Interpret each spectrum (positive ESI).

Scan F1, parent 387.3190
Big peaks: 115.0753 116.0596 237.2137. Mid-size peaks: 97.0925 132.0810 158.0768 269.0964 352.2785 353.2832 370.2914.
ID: Low-mass fragments fit 132.0810 C9H10N+. Observed at 5.4 min.

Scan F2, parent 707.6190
Big peaks: 365.2990 367.3174 [C21H44NaO3+]. Mid-size peaks: 209.0705 229.1548 235.1338 331.4014 366.3044 368.3142 492.2790 592.9982.
ID: Tentative composition C42H84NaO6+. This scan alone may not settle the call. Confidence 0.81. Observed at 8.8 min.
Structure candidates for C21H42O3 [2M+Na]+, most likely first: Propylene glycol monostearate, CCCCCCCCCCCCCCCCCC(=O)OCC(C)O 12% | other 88%

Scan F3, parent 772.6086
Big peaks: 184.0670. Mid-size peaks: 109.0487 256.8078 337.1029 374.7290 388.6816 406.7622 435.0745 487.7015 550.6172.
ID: Low-mass fragments fit 109.0487 C3H9O4+. Observed at 9.1 min.

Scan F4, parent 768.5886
Big peaks: 184.0650 766.6145. Mid-size peaks: 182.0851 185.0724 402.2980 461.3727 552.6061 [C37H78NO+] 610.5550 [C41H72NO2+] 765.6200 765.8571.
ID: Tentative composition C44H83NO7P+. Confidence 0.58. Observed at 8.6 min.

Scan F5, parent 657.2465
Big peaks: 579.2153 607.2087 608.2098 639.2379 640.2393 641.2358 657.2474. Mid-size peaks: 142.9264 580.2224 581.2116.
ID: Mass differences fit H2O to 639.2379. Observed at 9.4 min.

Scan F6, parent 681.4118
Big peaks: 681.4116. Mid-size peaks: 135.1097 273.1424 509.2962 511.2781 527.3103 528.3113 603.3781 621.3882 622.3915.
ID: Tentative composition C42H58NaO6+. The call may need more than this one scan. Observed at 7.9 min.

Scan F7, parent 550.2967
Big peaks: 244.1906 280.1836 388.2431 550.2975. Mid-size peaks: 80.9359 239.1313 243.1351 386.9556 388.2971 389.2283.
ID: Mass differences fit C6H10O5 to 388.2431. Observed at 3.4 min.

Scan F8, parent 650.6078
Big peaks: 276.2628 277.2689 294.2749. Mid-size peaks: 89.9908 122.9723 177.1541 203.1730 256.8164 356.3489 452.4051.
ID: Tentative composition C41H80NO4+. Some main peaks are unassigned, so the spectrum may be mixed. Observed at 10.7 min.

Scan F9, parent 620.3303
Big peaks: 620.3309 [C33H47N3NaO7+ precursor]. Mid-size peaks: 244.1266 [C8H19N3NaO4+] 266.1080 [C21H14+•] 288.1524 [C10H23N3NaO5+] 355.1603. Small peaks: 134.0871 273.1128 [C16H17O4+] 356.1713 [C17H26NO7+] 441.1975 [C22H30N2NaO6+] 482.2242 [C24H33N3NaO6+].
ID: [M+Na]+ of C33H47N3O7, probably Yanucamide A, C#CCCCC1OC(=O)CCNC(=O)C(Cc2ccccc2)N(C)C(=O)C(C(C)C)OC(=O)C(C(C)C)NC(=O)C1(C)C. Confidence 0.71. Observed at 6.5 min.
Structure candidates for C33H47N3O7 [M+Na]+, most likely first: Yanucamide A, C#CCCCC1OC(=O)CCNC(=O)C(Cc2ccccc2)N(C)C(=O)C(C(C)C)OC(=O)C(C(C)C)NC(=O)C1(C)C 71% | other 29%

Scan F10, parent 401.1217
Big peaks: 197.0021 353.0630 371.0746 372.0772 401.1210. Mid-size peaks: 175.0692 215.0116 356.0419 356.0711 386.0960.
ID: The ion is C21H21O8+. Observed at 5.2 min.

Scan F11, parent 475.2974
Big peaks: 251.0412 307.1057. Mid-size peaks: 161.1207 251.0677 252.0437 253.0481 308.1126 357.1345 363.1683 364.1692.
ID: Tentative composition C28H44O4P+. Some main peaks are unassigned, so the spectrum may be mixed. Observed at 8.2 min.

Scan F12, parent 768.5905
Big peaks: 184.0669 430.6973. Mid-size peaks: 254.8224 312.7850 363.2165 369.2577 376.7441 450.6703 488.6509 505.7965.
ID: Tentative composition C44H83NO7P+. This scan alone may not settle the call. Some main peaks are unassigned, so the spectrum may be mixed. Observed at 9.2 min.

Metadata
Organism listed for the study: Porites
Mass spectrometer: maXis
Method: maXis QTOF
Data set: Coral Interface Metabolomics
Tags: Coral
Accession: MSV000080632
